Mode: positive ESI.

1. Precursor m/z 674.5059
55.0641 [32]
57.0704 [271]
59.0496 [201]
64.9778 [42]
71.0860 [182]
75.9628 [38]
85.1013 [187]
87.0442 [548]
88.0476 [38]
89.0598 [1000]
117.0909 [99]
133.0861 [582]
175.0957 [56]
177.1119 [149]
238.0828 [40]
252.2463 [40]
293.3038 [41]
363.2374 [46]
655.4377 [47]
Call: Tentatively CCCCCCCCCCCOCCOCCOCCOCCOCCOCCOCCOCCOCCOCCOCCO or a related isomer (C33H68O12, [M+NH4]+). Likely class: Organooxygen compounds. (p = 0.64). It comes off at 4.4 min.
Possible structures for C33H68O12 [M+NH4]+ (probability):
- 64% CCCCCCCCCCCOCCOCCOCCOCCOCCOCCOCCOCCOCCOCCOCCO
- 36% none of these
Peaks:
- 57.0704 C4H9+
- 59.0496 C3H7O+
- 71.0860 C5H11+
- 85.1013 C6H13+
- 87.0442 C4H7O2+
- 89.0598 C4H9O2+
- 117.0909 C6H13O2+
- 133.0861 C6H13O3+
- 175.0957 C8H15O4+
- 177.1119 C8H17O4+
- 363.2374 C18H35O7+

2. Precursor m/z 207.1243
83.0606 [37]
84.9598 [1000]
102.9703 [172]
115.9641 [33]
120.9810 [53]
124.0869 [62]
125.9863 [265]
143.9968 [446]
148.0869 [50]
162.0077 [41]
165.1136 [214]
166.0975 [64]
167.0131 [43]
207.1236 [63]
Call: Ion formula C10H15N4O+; adduct and structure open. Another ion of the same compound would help confirm this. Some main peaks are unassigned, so the spectrum may be mixed. It comes off at 4.4 min.

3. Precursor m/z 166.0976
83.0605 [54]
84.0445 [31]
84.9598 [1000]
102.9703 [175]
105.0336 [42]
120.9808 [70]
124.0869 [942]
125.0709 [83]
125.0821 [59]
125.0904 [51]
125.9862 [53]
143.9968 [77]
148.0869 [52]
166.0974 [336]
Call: Ion formula probably C8H12N3O+. It comes off at 4.4 min.

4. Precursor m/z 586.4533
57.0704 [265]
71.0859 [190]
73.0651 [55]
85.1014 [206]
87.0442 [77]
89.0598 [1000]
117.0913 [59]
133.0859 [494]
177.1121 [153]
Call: Tentatively CCCCCCCCCCCOCCOCCOCCOCCOCCOCCOCCOCCOCCO or a related isomer (C29H60O10, [M+NH4]+). Likely class: Organooxygen compounds. (p = 0.61). It comes off at 4.4 min.
Possible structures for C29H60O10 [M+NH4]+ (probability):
- 61% CCCCCCCCCCCOCCOCCOCCOCCOCCOCCOCCOCCOCCO
- 39% none of these
Peaks:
- 57.0704 C4H9+
- 71.0859 C5H11+
- 73.0651 C4H9O+
- 85.1014 C6H13+
- 87.0442 C4H7O2+
- 89.0598 C4H9O2+
- 117.0913 C6H13O2+
- 133.0859 C6H13O3+
- 177.1121 C8H17O4+

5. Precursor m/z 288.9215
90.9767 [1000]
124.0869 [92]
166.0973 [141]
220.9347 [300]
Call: Likely inorganic or metal-containing ion. (p = 0.80). It comes off at 4.4 min.

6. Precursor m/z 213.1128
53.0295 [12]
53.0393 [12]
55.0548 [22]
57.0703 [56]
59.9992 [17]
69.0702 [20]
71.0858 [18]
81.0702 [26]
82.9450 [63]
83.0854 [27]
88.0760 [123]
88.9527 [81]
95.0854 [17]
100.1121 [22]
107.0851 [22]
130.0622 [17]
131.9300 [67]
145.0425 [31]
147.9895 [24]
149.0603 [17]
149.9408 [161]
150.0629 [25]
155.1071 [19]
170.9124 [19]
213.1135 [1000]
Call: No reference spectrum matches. No confident formula. Losses from the precursor: C5H8O4 to 81.0702. Fragments with one fitting formula: 155.1071 C9H15O2+, 107.0851 C8H11+, 95.0854 C7H11+, 88.0760 C4H10NO+, 83.0854 C6H11+, 81.0702 C6H9+, 71.0858 C5H11+, 69.0702 C5H9+, 57.0703 C4H9+, 55.0548 C4H7+. It comes off at 4.4 min.

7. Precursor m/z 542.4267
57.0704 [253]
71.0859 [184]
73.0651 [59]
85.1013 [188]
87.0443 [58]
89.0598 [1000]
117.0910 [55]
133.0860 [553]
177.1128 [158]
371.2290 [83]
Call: Tentatively CCCCCCCCCCCOCCOCCOCCOCCOCCOCCOCCOCCO or a related isomer (C27H56O9, [M+NH4]+). Likely class: Organooxygen compounds. (p = 0.60). It comes off at 4.4 min.
Possible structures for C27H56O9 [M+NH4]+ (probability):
- 60% CCCCCCCCCCCOCCOCCOCCOCCOCCOCCOCCOCCO
- 40% none of these
Peaks:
- 57.0704 C4H9+
- 71.0859 C5H11+
- 73.0651 C4H9O+
- 85.1013 C6H13+
- 87.0443 C4H7O2+
- 89.0598 C4H9O2+
- 117.0910 C6H13O2+
- 133.0860 C6H13O3+
- 177.1128 C8H17O4+
- 371.2290 C16H35O9+ (loss of C11H25N)

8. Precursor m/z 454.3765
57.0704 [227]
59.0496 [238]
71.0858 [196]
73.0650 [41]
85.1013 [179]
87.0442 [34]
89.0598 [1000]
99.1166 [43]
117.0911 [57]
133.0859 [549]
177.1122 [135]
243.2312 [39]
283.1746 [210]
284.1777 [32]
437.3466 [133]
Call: Tentatively CCCCCCCCCCCOCCOCCOCCOCCOCCOCCO or a related isomer (C23H48O7, [M+NH4]+). Likely class: Organooxygen compounds. (p = 0.67). It comes off at 4.4 min.
Possible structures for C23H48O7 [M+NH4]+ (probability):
- 67% CCCCCCCCCCCOCCOCCOCCOCCOCCOCCO
- 33% none of these
Peaks:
- 57.0704 C4H9+
- 59.0496 C3H7O+
- 71.0858 C5H11+
- 73.0650 C4H9O+
- 85.1013 C6H13+
- 89.0598 C4H9O2+
- 99.1166 C7H15+
- 117.0911 C6H13O2+
- 133.0859 C6H13O3+
- 177.1122 C8H17O4+
- 283.1746 C12H27O7+ (loss of C11H25N)
- 437.3466 C23H49O7+ (loss of NH3)

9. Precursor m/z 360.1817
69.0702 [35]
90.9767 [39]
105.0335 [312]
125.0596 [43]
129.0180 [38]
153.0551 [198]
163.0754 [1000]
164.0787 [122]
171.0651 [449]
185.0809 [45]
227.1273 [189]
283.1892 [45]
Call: C20H26NO5+; most likely C20H22O5 as [M+NH4]+. No structure assigned. (p = 0.71). It comes off at 4.4 min.
Possible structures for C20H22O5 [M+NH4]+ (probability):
- 30% Di(propylene glycol) dibenzoate, CC(COCC(C)OC(=O)c1ccccc1)OC(=O)c1ccccc1
- 16% 2-(2-benzoyloxypropoxy)propyl benzoate, CC(COC(=O)c1ccccc1)OCC(C)OC(=O)c1ccccc1
- 8% 3-(3-benzoyloxypropoxy)propyl benzoate, O=C(OCCCOCCCOC(=O)c1ccccc1)c1ccccc1
- 4% 2-(1-benzoyloxypropan-2-yloxy)propyl benzoate, CC(COC(=O)c1ccccc1)OC(C)COC(=O)c1ccccc1
- 42% none of these
Peaks:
- 105.0335 C7H5O+
- 125.0596 C7H9O2+
- 153.0551 C8H9O3+
- 163.0754 C10H11O2+ (loss of C10H15NO3)
- 171.0651 C8H11O4+ (loss of C12H15NO)
- 185.0809 C9H13O4+ (loss of C11H13NO)
- 227.1273 C12H19O4+ (loss of C8H7NO)

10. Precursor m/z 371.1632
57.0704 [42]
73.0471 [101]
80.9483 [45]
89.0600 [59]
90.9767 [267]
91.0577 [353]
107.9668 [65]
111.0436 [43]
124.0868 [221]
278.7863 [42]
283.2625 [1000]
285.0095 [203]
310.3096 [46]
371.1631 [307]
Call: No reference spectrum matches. No confident formula. Fragments with one fitting formula: 124.0868 C6H10N3+, 89.0600 C4H9O2+. It comes off at 4.4 min.

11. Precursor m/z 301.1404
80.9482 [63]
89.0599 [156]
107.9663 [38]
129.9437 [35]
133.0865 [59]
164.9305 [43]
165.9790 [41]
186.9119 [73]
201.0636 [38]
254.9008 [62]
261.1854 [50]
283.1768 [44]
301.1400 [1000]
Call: Ion formula C16H22NaO4+; adduct and structure open. Another ion of the same compound would help confirm this. It comes off at 4.4 min.

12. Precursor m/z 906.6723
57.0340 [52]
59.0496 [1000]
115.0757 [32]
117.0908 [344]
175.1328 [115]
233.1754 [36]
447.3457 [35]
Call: [M+NH4]+ of C45H92O16, probably CC(O)COC(C)COC(C)COC(C)COC(C)COC(C)COC(C)COC(C)COC(C)COC(C)COC(C)COC(C)COC(C)COC(C)COC(C)CO. Likely class: Organooxygen compounds. (p = 0.78). It comes off at 4.4 min.
Possible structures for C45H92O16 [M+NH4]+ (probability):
- 78% CC(O)COC(C)COC(C)COC(C)COC(C)COC(C)COC(C)COC(C)COC(C)COC(C)COC(C)COC(C)COC(C)COC(C)COC(C)CO
- 22% none of these
Peaks:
- 57.0340 C3H5O+
- 59.0496 C3H7O+
- 117.0908 C6H13O2+
- 175.1328 C9H19O3+

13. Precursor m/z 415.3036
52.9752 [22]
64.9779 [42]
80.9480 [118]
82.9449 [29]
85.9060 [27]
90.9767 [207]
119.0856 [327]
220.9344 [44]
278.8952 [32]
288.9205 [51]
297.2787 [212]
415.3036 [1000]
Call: Tentatively 2-[2-[2-[2-(2-undecoxyethoxy)ethoxy]ethoxy]ethoxy]ethanol, CCCCCCCCCCCOCCOCCOCCOCCOCCO or a related isomer (C21H44O6, [M+Na]+). Likely class: Organooxygen compounds. Another ion of the same compound would help confirm this. (p = 0.60). It comes off at 4.4 min.
Peaks:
- 119.0856 C9H11+
- 297.2787 C19H37O2+ (loss of C2H7NaO4)
- 415.3036 precursor

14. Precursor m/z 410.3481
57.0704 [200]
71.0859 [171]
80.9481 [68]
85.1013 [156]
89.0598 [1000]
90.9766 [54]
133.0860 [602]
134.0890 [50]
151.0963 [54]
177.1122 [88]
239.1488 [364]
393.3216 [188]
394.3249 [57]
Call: Tentatively 2-[2-[2-[2-(2-undecoxyethoxy)ethoxy]ethoxy]ethoxy]ethanol, CCCCCCCCCCCOCCOCCOCCOCCOCCO or a related isomer (C21H44O6, [M+NH4]+). Likely class: Organooxygen compounds. (p = 0.52). It comes off at 4.4 min.
Possible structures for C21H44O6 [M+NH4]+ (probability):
- 40% 2-[2-[2-[2-(2-undecoxyethoxy)ethoxy]ethoxy]ethoxy]ethanol, CCCCCCCCCCCOCCOCCOCCOCCOCCO
- 5% CC(C)CCCCCCCCOCCOCCOCCOCCOCCO
- 55% none of these
Peaks:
- 57.0704 C4H9+
- 71.0859 C5H11+
- 85.1013 C6H13+
- 151.0963 C6H15O4+
- 239.1488 C10H23O6+ (loss of C11H25N)
- 393.3216 C21H45O6+ (loss of NH3)

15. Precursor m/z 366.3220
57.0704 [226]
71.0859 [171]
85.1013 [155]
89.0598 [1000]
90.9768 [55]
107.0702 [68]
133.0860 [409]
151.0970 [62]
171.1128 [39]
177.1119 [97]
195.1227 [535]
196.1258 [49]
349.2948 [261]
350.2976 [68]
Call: Tentatively 2-[2-[2-(2-undecoxyethoxy)ethoxy]ethoxy]ethanol, CCCCCCCCCCCOCCOCCOCCOCCO or a related isomer (C19H40O5, [M+NH4]+). Likely class: Organooxygen compounds. (p = 0.50). It comes off at 4.4 min.
Possible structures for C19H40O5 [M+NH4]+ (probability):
- 41% 2-[2-[2-(2-undecoxyethoxy)ethoxy]ethoxy]ethanol, CCCCCCCCCCCOCCOCCOCCOCCO
- 59% none of these
Peaks:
- 57.0704 C4H9+
- 71.0859 C5H11+
- 85.1013 C6H13+
- 107.0702 C4H11O3+
- 151.0970 C6H15O4+
- 195.1227 C8H19O5+ (loss of C11H25N)
- 349.2948 C19H41O5+ (loss of NH3)

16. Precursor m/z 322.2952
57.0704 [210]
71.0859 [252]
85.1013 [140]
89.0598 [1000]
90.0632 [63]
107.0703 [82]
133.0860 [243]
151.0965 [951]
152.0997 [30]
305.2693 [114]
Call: [M+NH4]+ of C17H36O4; probably 2-[2-(2-undecoxyethoxy)ethoxy]ethanol, CCCCCCCCCCCOCCOCCOCCO or a near isomer. Likely class: Organooxygen compounds. (p = 0.72). It comes off at 4.4 min.
Possible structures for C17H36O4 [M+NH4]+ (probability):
- 72% 2-[2-(2-undecoxyethoxy)ethoxy]ethanol, CCCCCCCCCCCOCCOCCOCCO
- 28% none of these
Peaks:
- 57.0704 C4H9+
- 71.0859 C5H11+
- 85.1013 C6H13+
- 107.0703 C4H11O3+
- 151.0965 C6H15O4+ (loss of C11H25N)
- 305.2693 C17H37O4+ (loss of NH3)

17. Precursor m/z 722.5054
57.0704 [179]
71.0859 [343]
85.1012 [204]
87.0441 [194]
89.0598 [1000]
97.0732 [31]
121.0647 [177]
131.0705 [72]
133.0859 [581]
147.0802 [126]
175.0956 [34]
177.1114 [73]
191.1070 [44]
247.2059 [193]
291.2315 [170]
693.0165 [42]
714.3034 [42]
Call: Tentatively CCCCCCCCCc1ccc(OCCOCCOCCOCCOCCOCCOCCOCCOCCOCCOCCO)cc1 or a related isomer (C37H68O12, [M+NH4]+). Likely class: Phenol ethers. (p = 0.53). It comes off at 4.5 min.
Possible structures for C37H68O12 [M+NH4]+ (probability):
- 37% CCCCCCCCCc1ccc(OCCOCCOCCOCCOCCOCCOCCOCCOCCOCCOCCO)cc1
- 11% CCCCCCC(C)(C)c1ccc(OCCOCCOCCOCCOCCOCCOCCOCCOCCOCCOCCO)cc1
- 6% CCC(C)CCC(CC)c1ccc(OCCOCCOCCOCCOCCOCCOCCOCCOCCOCCOCCO)cc1
- 46% none of these
Peaks:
- 57.0704 C4H9+
- 71.0859 C5H11+
- 85.1012 C6H13+
- 87.0441 C4H7O2+
- 89.0598 C4H9O2+
- 121.0647 C8H9O+
- 131.0705 C6H11O3+
- 133.0859 C6H13O3+
- 147.0802 C10H11O+
- 177.1114 C8H17O4+
- 191.1070 C12H15O2+
- 247.2059 C17H27O+
- 291.2315 C19H31O2+

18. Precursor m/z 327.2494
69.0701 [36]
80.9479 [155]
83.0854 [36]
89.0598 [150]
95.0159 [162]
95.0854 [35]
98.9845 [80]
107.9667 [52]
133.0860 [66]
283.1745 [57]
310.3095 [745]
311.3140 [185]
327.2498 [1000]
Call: Ion formula probably C17H36NaO4+. Some main peaks are unassigned, so the spectrum may be mixed. It comes off at 4.5 min.

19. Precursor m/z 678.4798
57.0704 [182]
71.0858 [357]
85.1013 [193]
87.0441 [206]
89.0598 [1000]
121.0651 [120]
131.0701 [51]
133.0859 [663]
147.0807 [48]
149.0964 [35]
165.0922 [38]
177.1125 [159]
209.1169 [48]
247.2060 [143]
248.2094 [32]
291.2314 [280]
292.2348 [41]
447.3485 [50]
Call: Tentatively CC(C)CCCCCCc1ccc(OCCOCCOCCOCCOCCOCCOCCOCCOCCOCCO)cc1 or a related isomer (C35H64O11, [M+NH4]+). Likely class: Phenol ethers. (p = 0.52). It comes off at 4.5 min.
Possible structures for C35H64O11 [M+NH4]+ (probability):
- 29% CCCCCCCCCc1ccc(OCCOCCOCCOCCOCCOCCOCCOCCOCCOCCO)cc1
- 14% CCCCCCC(C)(C)c1ccc(OCCOCCOCCOCCOCCOCCOCCOCCOCCOCCO)cc1
- 6% CC(C)C(C)CC(C)(C)c1ccc(OCCOCCOCCOCCOCCOCCOCCOCCOCCOCCO)cc1
- 3% CC(C)CCCCCCc1ccc(OCCOCCOCCOCCOCCOCCOCCOCCOCCOCCO)cc1
- 48% none of these
Peaks:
- 57.0704 C4H9+
- 71.0858 C5H11+
- 85.1013 C6H13+
- 87.0441 C4H7O2+
- 89.0598 C4H9O2+
- 121.0651 C8H9O+
- 131.0701 C6H11O3+
- 133.0859 C6H13O3+
- 147.0807 C10H11O+
- 177.1125 C8H17O4+
- 209.1169 C12H17O3+
- 247.2060 C17H27O+
- 291.2314 C19H31O2+

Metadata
Acquired on: Q Exactive
This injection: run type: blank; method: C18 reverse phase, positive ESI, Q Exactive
Keywords: SEED, untargeted metabolomics, fecal
